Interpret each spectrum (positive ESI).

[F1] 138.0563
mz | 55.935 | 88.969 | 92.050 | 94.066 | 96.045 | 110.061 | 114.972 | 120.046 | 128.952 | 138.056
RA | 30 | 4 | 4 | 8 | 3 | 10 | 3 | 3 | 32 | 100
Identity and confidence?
Losses from the precursor: H2O to 120.046, CO to 110.061, CO2 to 94.066, CH2O2 to 92.050. Small ions: 94.066 C6H8N+, 92.050 C6H6N+. No confident formula. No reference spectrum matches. RT = 1.3 min

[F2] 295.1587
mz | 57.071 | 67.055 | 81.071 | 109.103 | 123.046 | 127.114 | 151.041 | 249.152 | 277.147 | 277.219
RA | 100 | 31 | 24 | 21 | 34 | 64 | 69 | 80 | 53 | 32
ann | C4H9+ | C5H7+ | C6H9+ | C8H13+ | - | - | - | - | C17H17N4+ (loss of H2O) | -
Best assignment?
Best ion formula, uncertain: C17H19N4O+. This spectrum alone may not be enough to confirm it. Estimated probability 0.63. RT = 6.2 min.
Ranked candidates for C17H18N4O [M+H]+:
- 6-piperazin-1-yl-11H-benzo[b][1,4]benzodiazepin-3-ol, Oc1ccc2c(c1)N=C(N1CCNCC1)c1ccccc1N2 0.08
- O=C1CC=CC2=C1C(N1CCNCC1)=Nc1ccccc1N2 0.04
- none of these 0.88

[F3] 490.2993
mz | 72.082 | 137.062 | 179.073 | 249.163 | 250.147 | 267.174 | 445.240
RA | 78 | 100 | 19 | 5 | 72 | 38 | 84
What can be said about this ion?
Losses from the precursor: C2H7N to 445.240. Small ions: 72.082 C4H10N+. No confident formula. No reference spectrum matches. RT = 4.7 min

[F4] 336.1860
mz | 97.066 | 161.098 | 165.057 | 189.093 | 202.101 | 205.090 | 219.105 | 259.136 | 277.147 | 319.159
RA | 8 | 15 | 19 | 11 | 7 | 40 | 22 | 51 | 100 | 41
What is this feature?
Losses from the precursor: NH3 to 319.159. Formula candidates: C15H30NO5S+ (83% of fragment height). Assuming C15H30NO5S+: fragments: 319.159 C15H27O5S+, 277.147 C13H25O4S+, 259.136 C13H23O3S+, 219.105 C10H19O3S+, 205.090 C9H17O3S+, 189.093 C9H17O2S+, 165.057 C6H13O3S+, 161.098 C8H17OS+, 97.066 C6H9O+. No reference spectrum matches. RT = 6.0 min

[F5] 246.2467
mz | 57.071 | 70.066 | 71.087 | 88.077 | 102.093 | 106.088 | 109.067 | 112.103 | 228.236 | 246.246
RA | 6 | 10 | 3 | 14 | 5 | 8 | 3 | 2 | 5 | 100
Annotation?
Losses from the precursor: H2O to 228.236. No confident formula. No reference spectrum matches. RT = 5.5 min

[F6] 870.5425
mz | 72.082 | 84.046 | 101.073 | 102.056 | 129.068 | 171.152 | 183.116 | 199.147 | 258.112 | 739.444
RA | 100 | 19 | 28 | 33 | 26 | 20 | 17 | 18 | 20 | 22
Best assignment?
Small ions: 102.056 C4H8NO2+, 101.073 C4H9N2O+, 84.046 C4H6NO+, 72.082 C4H10N+. No confident formula. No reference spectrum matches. RT = 4.8 min

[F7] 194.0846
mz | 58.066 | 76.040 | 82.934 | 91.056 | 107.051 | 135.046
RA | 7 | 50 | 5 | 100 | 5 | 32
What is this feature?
Small ions: 76.040 C2H6NO2+, 58.066 C3H8N+. No confident formula. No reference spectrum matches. RT = 4.0 min

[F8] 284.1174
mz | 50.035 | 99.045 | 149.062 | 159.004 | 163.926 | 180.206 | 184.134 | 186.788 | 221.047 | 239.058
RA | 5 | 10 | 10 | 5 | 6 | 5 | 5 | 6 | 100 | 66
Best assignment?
Losses from the precursor: C2H7N to 239.058. Small ions: 99.045 C5H7O2+. Formula candidates: C10H22NO6S+ (69% of fragment height). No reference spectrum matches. RT = 3.8 min

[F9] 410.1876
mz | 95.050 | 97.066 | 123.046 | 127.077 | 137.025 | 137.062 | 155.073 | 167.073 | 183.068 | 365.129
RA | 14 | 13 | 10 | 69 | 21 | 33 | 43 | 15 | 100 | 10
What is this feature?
Losses from the precursor: C2H7N to 365.129. Small ions: 97.066 C6H9O+, 95.050 C6H7O+. No confident formula. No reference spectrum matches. RT = 4.1 min

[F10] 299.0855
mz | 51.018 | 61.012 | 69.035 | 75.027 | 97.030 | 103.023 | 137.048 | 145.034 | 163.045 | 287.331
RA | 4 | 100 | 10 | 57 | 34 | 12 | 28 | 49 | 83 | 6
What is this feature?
Formula candidates: C16H15N2O2S+ (77% of fragment height). The first would be C16H14N2O2S as [M+H]+. Assuming C16H15N2O2S+: fragment formulas: 103.023 C4H7OS+, 97.030 C5H5O2+, 75.027 C3H7S+, 69.035 C4H5O+, 61.012 C2H5S+. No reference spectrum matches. RT = 3.4 min

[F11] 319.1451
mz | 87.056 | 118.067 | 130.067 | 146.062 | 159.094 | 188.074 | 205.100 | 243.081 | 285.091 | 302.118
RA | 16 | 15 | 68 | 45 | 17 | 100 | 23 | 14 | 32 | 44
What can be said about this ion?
Likely formula C20H18N2O2 ([M+H]+, ion C20H19N2O2+). Some main peaks are unassigned, so the spectrum may be mixed. RT = 3.5 min

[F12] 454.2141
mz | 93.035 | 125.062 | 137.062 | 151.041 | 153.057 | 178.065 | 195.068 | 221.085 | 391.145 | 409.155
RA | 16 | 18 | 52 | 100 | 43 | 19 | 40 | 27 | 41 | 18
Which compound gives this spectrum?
Losses from the precursor: C2H7N to 409.155. No confident formula. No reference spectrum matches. RT = 3.8 min

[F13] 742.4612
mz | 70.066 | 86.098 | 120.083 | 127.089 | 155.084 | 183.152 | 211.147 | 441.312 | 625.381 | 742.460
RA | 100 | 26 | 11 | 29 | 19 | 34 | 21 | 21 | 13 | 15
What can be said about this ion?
Small ions: 86.098 C5H12N+, 70.066 C4H8N+. No confident formula. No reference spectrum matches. RT = 5.1 min

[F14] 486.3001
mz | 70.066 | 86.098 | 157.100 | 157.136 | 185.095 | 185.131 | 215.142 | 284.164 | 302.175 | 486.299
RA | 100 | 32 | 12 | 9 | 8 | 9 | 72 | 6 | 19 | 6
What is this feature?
Small ions: 86.098 C5H12N+, 70.066 C4H8N+. No confident formula. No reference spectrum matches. RT = 3.8 min

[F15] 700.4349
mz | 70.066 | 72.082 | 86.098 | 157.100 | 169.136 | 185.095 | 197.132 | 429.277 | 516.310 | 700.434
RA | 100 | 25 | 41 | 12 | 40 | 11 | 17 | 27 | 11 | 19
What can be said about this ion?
Small ions: 86.098 C5H12N+, 72.082 C4H10N+, 70.066 C4H8N+. No confident formula. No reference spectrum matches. RT = 4.4 min

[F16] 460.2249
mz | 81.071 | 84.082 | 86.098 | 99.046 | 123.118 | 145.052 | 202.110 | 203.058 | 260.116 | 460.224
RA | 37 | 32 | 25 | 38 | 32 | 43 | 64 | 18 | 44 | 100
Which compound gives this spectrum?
Small ions: 123.118 C9H15+, 99.046 C5H7O2+, 86.098 C5H12N+, 84.082 C5H10N+, 81.071 C6H9+. Formula candidates: C27H30N3O4+ (97% of fragment height). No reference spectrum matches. RT = 3.7 min

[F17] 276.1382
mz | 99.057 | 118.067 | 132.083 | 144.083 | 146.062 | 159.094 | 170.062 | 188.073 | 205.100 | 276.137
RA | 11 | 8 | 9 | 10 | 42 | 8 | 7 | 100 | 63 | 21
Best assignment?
Small ions: 99.057 C4H7N2O+. Formula candidates: C11H22N3O3S+ (63% of fragment height). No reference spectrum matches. RT = 3.6 min

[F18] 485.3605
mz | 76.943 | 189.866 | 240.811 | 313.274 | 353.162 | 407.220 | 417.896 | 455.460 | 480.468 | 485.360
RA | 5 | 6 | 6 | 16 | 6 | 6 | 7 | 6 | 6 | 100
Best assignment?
Ion formula C29H50NaO4+; adduct and structure open. Another ion of the same compound would help confirm this. RT = 8.9 min

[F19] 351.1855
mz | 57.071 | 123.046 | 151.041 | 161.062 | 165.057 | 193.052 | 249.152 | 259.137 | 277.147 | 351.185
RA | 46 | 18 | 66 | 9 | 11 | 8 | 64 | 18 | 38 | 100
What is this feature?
Small ions: 57.071 C4H9+. No confident formula. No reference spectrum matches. RT = 5.9 min

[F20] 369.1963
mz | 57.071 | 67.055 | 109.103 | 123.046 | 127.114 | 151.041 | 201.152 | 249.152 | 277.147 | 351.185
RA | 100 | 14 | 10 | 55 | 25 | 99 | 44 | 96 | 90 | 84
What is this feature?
Losses from the precursor: H2O to 351.185. Small ions: 67.055 C5H7+, 57.071 C4H9+. Formula candidates: C17H29N4O3S+ (90% of fragment height). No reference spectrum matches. RT = 5.9 min

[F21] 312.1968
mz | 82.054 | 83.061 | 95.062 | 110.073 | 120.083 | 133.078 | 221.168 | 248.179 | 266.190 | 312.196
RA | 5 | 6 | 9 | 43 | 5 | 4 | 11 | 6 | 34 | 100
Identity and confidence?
Losses from the precursor: CH2O2 to 266.190, CH2O2 + H2O to 248.179. Small ions: 95.062 C5H7N2+, 83.061 C4H7N2+. No confident formula. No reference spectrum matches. RT = 3.6 min

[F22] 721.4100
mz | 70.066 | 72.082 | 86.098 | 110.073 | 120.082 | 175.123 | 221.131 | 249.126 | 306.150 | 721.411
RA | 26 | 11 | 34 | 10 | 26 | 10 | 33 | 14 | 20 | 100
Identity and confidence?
Small ions: 86.098 C5H12N+, 72.082 C4H10N+, 70.066 C4H8N+. No confident formula. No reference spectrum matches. RT = 3.7 min

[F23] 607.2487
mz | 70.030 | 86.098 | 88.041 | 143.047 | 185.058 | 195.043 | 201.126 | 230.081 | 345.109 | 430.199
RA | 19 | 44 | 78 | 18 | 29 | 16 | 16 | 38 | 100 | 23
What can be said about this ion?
Small ions: 88.041 C3H6NO2+, 86.098 C5H12N+, 70.030 C3H4NO+. No confident formula. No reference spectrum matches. RT = 3.8 min

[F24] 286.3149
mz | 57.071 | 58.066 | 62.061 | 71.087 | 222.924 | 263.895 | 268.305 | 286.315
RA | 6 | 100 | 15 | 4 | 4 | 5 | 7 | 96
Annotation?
Small ions: 62.061 C2H8NO+, 58.066 C3H8N+, 57.071 C4H9+. No confident formula. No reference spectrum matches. RT = 7.2 min

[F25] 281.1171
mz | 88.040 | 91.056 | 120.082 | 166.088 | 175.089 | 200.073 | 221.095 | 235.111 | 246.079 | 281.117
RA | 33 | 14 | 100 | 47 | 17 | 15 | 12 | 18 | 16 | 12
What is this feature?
Losses from the precursor: H2O + NH3 to 246.079, CH2O2 to 235.111, C2H4O2 to 221.095. Small ions: 88.040 C3H6NO2+. Formula candidates: C10H21N2O5S+ (94% of fragment height). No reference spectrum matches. RT = 3.3 min

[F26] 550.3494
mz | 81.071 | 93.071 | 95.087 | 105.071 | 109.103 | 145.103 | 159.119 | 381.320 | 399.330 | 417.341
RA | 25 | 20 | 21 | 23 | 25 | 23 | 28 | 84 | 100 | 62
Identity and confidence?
Small ions: 109.103 C8H13+, 95.087 C7H11+, 93.071 C7H9+, 81.071 C6H9+. No confident formula. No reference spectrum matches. RT = 6.0 min

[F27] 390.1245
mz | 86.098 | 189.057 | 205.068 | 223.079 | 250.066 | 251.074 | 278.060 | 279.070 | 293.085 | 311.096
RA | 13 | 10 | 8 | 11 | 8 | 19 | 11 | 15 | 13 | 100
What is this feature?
Reads as iron adduct ion (FeC15H28NO7+). Estimated probability 0.65. RT = 4.0 min

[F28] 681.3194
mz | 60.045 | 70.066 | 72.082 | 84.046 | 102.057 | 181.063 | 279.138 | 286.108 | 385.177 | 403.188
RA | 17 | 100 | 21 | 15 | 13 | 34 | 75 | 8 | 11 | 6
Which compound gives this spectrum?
Small ions: 102.057 C4H8NO2+, 84.046 C4H6NO+, 72.082 C4H10N+, 70.066 C4H8N+, 60.045 C2H6NO+. No confident formula. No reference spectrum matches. RT = 3.7 min

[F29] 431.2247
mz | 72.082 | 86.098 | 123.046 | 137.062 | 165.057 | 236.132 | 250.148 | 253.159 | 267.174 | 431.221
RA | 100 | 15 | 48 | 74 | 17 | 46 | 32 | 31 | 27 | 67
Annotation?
Small ions: 86.098 C5H12N+, 72.082 C4H10N+. No confident formula. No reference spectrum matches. RT = 4.4 min

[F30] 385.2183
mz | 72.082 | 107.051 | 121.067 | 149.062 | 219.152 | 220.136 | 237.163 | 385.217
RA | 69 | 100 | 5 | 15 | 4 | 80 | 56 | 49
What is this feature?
Best ion formula, uncertain: C18H34NaO7+. Another ion of the same compound would help confirm this. RT = 4.5 min

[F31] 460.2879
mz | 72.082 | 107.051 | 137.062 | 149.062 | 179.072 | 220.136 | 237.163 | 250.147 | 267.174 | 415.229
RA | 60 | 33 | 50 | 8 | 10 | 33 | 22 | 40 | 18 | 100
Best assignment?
Losses from the precursor: C2H7N to 415.229. Small ions: 72.082 C4H10N+. Formula candidates: C27H42NO3S+ (90% of fragment height). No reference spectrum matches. RT = 4.6 min

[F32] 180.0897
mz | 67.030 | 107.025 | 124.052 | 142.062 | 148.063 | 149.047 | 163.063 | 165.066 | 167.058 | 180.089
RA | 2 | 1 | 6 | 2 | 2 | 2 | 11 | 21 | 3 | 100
ann | C3H3N2+ | C5H3N2O+ (loss of C2H7N3) | C5H6N3O+ (loss of C2H4N2) | - | C6H6N5+ (loss of CH4O) | C6H5N4O+ (loss of CH5N) | C7H7N4O+ (loss of NH3) | - | - | C7H10N5O+ (precursor)
Identity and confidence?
Likely formula C7H9N5O ([M+H]+, ion C7H10N5O+). Estimated probability 0.76. RT = 1.1 min.
Ranked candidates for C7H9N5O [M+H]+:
- mucronatine, COc1nc(N)c2ncnc-2n1C 0.29
- 2-imino-1,3-dimethyl-7H-purin-6-one, Cn1c(=O)c2[nH]cnc2n(C)c1=N 0.11
- 6-Imino-1,9-dimethyl-8-oxopurine, Cn1cnc2c([nH]c(=O)n2C)c1=N 0.06
- none of these 0.54

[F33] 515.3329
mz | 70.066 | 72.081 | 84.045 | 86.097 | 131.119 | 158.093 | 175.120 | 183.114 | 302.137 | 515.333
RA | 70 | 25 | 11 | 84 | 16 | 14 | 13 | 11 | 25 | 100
ann | C4H8N+ | C4H10N+ | C4H6NO+ | C5H12N+ | C6H15N2O+ | C6H12N3O2+ | - | C9H15N2O2+ | C12H20N3O6+ | C22H43N8O6+ (precursor)
Annotation?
Best ion formula, uncertain: C22H43N8O6+. Estimated probability 0.71. RT = 3.1 min

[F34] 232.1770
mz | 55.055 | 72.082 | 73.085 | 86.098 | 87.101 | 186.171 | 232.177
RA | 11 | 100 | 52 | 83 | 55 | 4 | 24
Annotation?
No confident formula. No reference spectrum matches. RT = 3.3 min

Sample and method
Sample origin: Mus musculus
Mass spectrometer: Q Exactive
Study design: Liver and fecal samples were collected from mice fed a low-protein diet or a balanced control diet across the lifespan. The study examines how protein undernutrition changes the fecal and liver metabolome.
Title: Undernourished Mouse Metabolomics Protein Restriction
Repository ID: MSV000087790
